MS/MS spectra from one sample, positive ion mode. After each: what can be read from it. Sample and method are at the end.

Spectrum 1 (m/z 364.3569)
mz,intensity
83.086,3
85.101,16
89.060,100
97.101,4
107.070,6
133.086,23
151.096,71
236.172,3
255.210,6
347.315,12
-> Best ion formula, uncertain: C24H46NO+. The call may need more than this one scan. Much of the strong signal is not assigned to this ion. RT 11.3 min.

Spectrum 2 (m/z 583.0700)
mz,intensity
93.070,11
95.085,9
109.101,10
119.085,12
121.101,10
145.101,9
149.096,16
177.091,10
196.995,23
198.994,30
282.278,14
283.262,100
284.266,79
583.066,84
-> Fragments with one fitting formula: 149.096 C10H13O+, 119.085 C9H11+, 109.101 C8H13+, 95.085 C7H11+, 93.070 C7H9+. No confident formula. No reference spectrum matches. RT 11.4 min.

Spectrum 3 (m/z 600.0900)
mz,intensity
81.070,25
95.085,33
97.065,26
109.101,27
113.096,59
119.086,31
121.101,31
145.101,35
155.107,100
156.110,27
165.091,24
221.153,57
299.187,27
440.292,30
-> Fragments with one fitting formula: 155.107 C9H15O2+, 119.086 C9H11+, 113.096 C7H13O+, 109.101 C8H13+, 97.065 C6H9O+, 95.085 C7H11+, 81.070 C6H9+. No confident formula. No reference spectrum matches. RT 11.4 min.
